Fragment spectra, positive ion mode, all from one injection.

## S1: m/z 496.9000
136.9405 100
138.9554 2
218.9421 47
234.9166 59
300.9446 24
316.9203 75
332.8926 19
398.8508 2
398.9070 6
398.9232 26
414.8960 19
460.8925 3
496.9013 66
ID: Reads as inorganic or metal-containing ion. (p = 0.80). RT 0.5 min.

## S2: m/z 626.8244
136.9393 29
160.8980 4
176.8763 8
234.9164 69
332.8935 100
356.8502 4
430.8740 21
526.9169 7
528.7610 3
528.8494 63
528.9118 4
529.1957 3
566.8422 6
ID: Reads as inorganic or metal-containing ion. (p = 0.80). RT 0.5 min.

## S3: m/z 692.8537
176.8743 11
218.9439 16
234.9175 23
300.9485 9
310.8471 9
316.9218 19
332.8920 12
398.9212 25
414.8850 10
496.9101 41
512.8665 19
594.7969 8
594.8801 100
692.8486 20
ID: Reads as inorganic or metal-containing ion. (p = 0.80). RT 0.5 min.

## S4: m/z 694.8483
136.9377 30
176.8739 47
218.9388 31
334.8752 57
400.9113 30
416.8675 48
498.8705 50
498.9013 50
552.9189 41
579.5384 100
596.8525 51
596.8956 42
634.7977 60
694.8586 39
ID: Reads as inorganic or metal-containing ion. (p = 0.65). RT 0.5 min.

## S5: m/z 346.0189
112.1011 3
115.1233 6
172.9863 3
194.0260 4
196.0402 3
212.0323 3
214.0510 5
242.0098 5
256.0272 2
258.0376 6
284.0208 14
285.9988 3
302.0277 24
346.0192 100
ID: Reads as metal adduct ion. (p = 0.65). RT 0.6 min.

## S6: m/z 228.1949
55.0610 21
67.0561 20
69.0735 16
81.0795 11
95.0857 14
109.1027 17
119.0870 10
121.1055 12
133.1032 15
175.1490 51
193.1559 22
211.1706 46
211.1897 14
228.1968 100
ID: The ion is C13H26NO2+. A better scan would help confirm this. RT 0.6 min.

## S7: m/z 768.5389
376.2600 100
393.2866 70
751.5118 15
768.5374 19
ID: Tentative composition C42H70N7O6+. Another ion of the same compound would help confirm this. (p = 0.71). RT 0.6 min.
Peak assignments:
  376.2600 C21H34N3O3+
  393.2866 C21H37N4O3+
  751.5118 C42H67N6O6+ (NH3 lost)
  768.5374 precursor

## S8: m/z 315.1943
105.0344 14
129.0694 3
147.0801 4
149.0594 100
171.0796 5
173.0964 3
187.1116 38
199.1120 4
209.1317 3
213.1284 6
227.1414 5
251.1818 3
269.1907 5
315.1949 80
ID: [M+H]+ of C20H26O3; best candidate, uncertain: CC(C)c1ccc2c(c1)C(=O)CC1C(C)(C(=O)O)CCCC21C. (p = 0.66). RT 0.7 min.
Possible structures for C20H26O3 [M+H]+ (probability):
  CC(C)c1ccc2c(c1)C(=O)CC1C(C)(C(=O)O)CCCC21C, p=66%
  CC(C)c1ccc2c(c1)CC(=O)C1C(C)(C(=O)O)CCCC21C, p=5%
  CC(C)c1ccc2c(c1)C(=O)CC1(C)C(C(=O)O)CCCC21C, p=4%
  CC(C)c1ccc2c(c1)C(=O)CC1C(C)(OC=O)CCCC21C, p=3%
  not listed, p=22%
Peak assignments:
  105.0344 C7H5O+
  149.0594 C9H9O2+ (C11H18O lost)
  187.1116 C13H15O+ (C7H12O2 lost)
  213.1284 C15H17O+ (C5H10O2 lost)
  269.1907 C19H25O+ (CH2O2 lost)
  315.1949 precursor

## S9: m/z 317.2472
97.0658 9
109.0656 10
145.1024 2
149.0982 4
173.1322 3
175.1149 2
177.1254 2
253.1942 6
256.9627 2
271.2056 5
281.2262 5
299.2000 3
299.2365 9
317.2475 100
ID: Ion C21H33O2+, likely [M+H]+ of C21H32O2; structure open. Class: Steroids and steroid derivatives. (p = 0.89). RT 0.8 min.
Possible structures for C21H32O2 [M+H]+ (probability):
  20-hydroxypregn-4-en-3-one, CC(O)C1CCC2C3CCC4=CC(=O)CCC4(C)C3CCC12C, p=14%
  CC(O)C1(C)CCC2C3CCC4=C(CCC(=O)C4)C3CCC21C, p=9%
  Ethyltestosterone, CCC1(O)CCC2C3CCC4=CC(=O)CCC4(C)C3CCC21C, p=4%
  Calusterone, CC1CC2=CC(=O)CCC2(C)C2CCC3(C)C(CCC3(C)O)C12, p=3%
  CCOC1=CC2=CCC3C(CCC4(C)C(O)CCC34)C2(C)CC1, p=3%
  not listed, p=67%
Peak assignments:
  97.0658 C6H9O+
  109.0656 C7H9O+
  173.1322 C13H17+ (C8H16O2 lost)
  253.1942 C19H25+ (C2H8O2 lost)
  271.2056 C19H27O+ (C2H6O lost)
  281.2262 C21H29+ (2 H2O lost)
  299.2365 C21H31O+ (H2O lost)
  317.2475 precursor

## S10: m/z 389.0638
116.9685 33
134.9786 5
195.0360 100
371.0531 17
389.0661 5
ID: Possibly a dimer of the ion at 195.0360. Mass differences fit H2O to 371.0531. RT 0.8 min.

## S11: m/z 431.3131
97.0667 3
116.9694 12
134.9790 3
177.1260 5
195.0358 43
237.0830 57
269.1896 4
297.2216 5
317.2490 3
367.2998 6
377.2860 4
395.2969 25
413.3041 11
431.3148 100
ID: Tentative composition C27H43O4+. RT 0.8 min.

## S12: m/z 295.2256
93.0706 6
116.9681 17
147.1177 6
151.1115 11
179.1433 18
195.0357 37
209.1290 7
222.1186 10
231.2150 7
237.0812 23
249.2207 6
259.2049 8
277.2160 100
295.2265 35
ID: Tentative composition C18H31O3+. (p = 0.84). RT 0.8 min.
Peak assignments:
  93.0706 C7H9+
  147.1177 C11H15+ (C7H16O3 lost)
  151.1115 C10H15O+ (C8H16O2 lost)
  179.1433 C12H19O+ (C6H12O2 lost)
  249.2207 C17H29O+ (CH2O2 lost)
  259.2049 C18H27O+ (2 H2O lost)
  277.2160 C18H29O2+ (H2O lost)
  295.2265 precursor

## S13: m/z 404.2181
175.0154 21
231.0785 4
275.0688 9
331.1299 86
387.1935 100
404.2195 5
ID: Reads as metal adduct ion. (p = 0.57). RT 0.8 min.

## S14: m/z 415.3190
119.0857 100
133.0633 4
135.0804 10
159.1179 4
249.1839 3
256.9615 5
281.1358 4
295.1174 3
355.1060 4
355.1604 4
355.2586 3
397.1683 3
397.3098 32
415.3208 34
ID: Tentative composition C27H43O3+. A better scan would help confirm this. (p = 0.89). RT 0.8 min.
Possible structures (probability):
  CC(CCCC(C)C1CCC2C3=CC=C4CC(O)CCC4(C)C3CCC21C)C(=O)O as [M+H]+, p=6%
  trihydroxycholestanoic acid, CC(CCCC(C)C1CCC2C3C(O)CC4CC(O)CCC4(C)C3CC(O)C12C)C(=O)O as [M+H-2H2O]+, p=4%
  not listed, p=90%
Peak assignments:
  119.0857 C9H11+
  135.0804 C9H11O+
  397.3098 C27H41O2+ (H2O lost)
  415.3208 precursor

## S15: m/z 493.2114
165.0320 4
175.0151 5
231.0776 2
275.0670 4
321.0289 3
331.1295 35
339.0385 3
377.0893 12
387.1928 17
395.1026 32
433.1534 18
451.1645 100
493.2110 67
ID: Tentative composition C22H39O8P2+. Another ion of the same compound would help confirm this. (p = 0.67). RT 0.8 min.
Peak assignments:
  175.0151 C6H8O4P+
  395.1026 C15H25O8P2+ (C7H14 lost)
  433.1534 C19H31O7P2+ (C3H8O lost)
  451.1645 C19H33O8P2+ (C3H6 lost)
  493.2110 precursor

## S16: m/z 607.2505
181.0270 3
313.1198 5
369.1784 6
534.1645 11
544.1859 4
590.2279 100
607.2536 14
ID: Ranked ion formulas (unconfirmed): C33H36N4NaO6+ 0.09. RT 0.8 min.

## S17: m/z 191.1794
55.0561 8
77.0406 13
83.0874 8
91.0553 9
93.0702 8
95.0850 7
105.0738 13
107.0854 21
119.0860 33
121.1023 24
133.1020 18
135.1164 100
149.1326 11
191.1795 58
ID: The ion is C14H23+. A better scan would help confirm this. (p = 0.98). RT 0.9 min.
Peak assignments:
  91.0553 C7H7+ (C7H16 lost)
  93.0702 C7H9+ (C7H14 lost)
  95.0850 C7H11+ (C7H12 lost)
  107.0854 C8H11+ (C6H12 lost)
  119.0860 C9H11+ (C5H12 lost)
  121.1023 C9H13+ (C5H10 lost)
  133.1020 C10H13+ (C4H10 lost)
  135.1164 C10H15+ (C4H8 lost)
  149.1326 C11H17+ (C3H6 lost)
  191.1795 precursor

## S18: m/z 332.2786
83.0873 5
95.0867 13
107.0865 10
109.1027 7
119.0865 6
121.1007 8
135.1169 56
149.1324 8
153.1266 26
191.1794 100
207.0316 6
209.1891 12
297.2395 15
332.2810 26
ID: Low-mass fragments fit 121.1007 C9H13+. RT 0.9 min.

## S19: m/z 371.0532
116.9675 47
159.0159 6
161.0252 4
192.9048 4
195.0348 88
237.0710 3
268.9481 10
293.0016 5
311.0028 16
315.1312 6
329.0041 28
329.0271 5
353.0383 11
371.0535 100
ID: Reads as metal adduct ion. A better scan would help confirm this. (p = 0.71). RT 0.9 min.

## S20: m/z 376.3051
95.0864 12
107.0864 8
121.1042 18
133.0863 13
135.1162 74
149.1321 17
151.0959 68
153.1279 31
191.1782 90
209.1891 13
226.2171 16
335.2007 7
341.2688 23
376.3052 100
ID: Tentative composition C20H42NO5+. (p = 0.75). RT 0.9 min.
Peak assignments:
  95.0864 C7H11+
  107.0864 C8H11+
  135.1162 C10H15+
  149.1321 C11H17+
  151.0959 C6H15O4+
  153.1279 C10H17O+
  226.2171 C14H28NO+ (C6H14O4 lost)
  341.2688 C20H37O4+ (H2O + NH3 lost)
  376.3052 precursor

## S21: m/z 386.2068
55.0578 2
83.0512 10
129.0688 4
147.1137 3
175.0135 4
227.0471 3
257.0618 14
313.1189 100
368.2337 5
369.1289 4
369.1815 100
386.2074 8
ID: Tentative composition C19H33NO5P+. (p = 0.57). RT 0.9 min.
Peak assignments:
  313.1189 C15H22O5P+ (C4H11N lost)
  369.1815 C19H30O5P+ (NH3 lost)
  386.2074 precursor

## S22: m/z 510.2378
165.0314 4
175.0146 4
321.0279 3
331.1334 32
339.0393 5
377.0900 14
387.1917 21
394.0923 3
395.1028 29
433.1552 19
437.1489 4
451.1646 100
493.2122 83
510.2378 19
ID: Ion C22H42NO8P2+, likely [M+NH4]+ of C22H38O8P2; structure open. (p = 0.83). RT 0.9 min.
Peak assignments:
  165.0314 C5H10O4P+
  339.0393 C11H17O8P2+ (C11H25N lost)
  395.1028 C15H25O8P2+ (C7H17N lost)
  433.1552 C19H31O7P2+ (C3H11NO lost)
  437.1489 C18H31O8P2+ (C4H11N lost)
  451.1646 C19H33O8P2+ (C3H9N lost)
  493.2122 C22H39O8P2+ (NH3 lost)
  510.2378 precursor

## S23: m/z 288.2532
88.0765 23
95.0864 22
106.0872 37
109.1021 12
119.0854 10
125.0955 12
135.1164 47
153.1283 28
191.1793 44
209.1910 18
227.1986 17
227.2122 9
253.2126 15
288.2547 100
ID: Tentatively Lauryl diethanolamide, CCCCCCCCCCCC(=O)N(CCO)CCO or a related isomer (C16H33NO3, [M+H]+). (p = 0.61). RT 0.9 min.
Possible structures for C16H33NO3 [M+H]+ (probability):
  Lauryl diethanolamide, CCCCCCCCCCCC(=O)N(CCO)CCO, p=61%
  not listed, p=39%
Peak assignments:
  88.0765 C4H10NO+
  95.0864 C7H11+ (C9H23NO3 lost)
  106.0872 C4H12NO2+ (C12H22O lost)
  109.1021 C8H13+ (C8H21NO3 lost)
  119.0854 C9H11+ (C7H23NO3 lost)
  125.0955 C8H13O+ (C8H21NO2 lost)
  135.1164 C10H15+ (C6H19NO3 lost)
  153.1283 C10H17O+ (C6H17NO2 lost)
  191.1793 C14H23+ (C2H11NO3 lost)
  209.1910 C14H25O+ (C2H9NO2 lost)
  288.2547 precursor

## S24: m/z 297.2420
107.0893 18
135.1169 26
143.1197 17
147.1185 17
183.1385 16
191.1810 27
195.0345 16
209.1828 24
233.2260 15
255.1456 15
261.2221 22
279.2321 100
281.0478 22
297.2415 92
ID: The ion is C18H33O3+. RT 0.9 min.

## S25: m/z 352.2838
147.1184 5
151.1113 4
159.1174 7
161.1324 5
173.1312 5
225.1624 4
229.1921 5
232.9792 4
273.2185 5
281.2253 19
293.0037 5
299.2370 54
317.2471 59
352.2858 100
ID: The ion is C21H38NO3+. A better scan would help confirm this. (p = 0.97). RT 0.9 min.
Possible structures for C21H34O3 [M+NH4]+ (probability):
  CC(=O)C1(O)CCC2C3CCC4CC(O)CCC4(C)C3CCC21C, p=21%
  CC(=O)C1CCC2C3CC(O)C4CC(O)CCC4(C)C3CCC12C, p=9%
  5alpha-pregnan-3alpha,11beta-diol-20-one, CC(=O)C1CCC2C3CCC4CC(O)CCC4(C)C3C(O)CC12C, p=5%
  not listed, p=65%
Peak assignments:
  151.1113 C10H15O+
  159.1174 C12H15+ (C9H23NO3 lost)
  161.1324 C12H17+ (C9H21NO3 lost)
  299.2370 C21H31O+ (2 H2O + NH3 lost)
  317.2471 C21H33O2+ (H2O + NH3 lost)
  352.2858 precursor

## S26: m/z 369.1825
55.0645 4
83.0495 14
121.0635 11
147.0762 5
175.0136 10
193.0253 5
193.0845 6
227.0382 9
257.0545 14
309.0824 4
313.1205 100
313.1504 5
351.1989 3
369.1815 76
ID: Mass differences fit C4H8 to 313.1205. Low-mass fragments fit 83.0495 C5H7O+. RT 0.9 min.

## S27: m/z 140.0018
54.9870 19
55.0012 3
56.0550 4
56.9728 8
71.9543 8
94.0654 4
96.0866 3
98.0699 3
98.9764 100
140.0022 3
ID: Reads as inorganic or metal-containing ion. (p = 0.80). RT 1.0 min.

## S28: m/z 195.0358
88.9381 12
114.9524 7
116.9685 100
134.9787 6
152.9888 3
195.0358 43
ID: Reads as inorganic or metal-containing ion. (p = 0.80). RT 1.0 min.

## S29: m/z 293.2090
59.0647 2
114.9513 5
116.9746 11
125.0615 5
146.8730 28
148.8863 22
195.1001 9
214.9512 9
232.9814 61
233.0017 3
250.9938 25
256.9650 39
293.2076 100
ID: The ion is C16H30NaO3+. Another ion of the same compound would help confirm this. Some main peaks are unassigned, so the spectrum may be mixed. RT 1.0 min.

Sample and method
Study organism: Homo sapiens/Rattus norvegicus
Sample: method: QTOF positive mode
Title: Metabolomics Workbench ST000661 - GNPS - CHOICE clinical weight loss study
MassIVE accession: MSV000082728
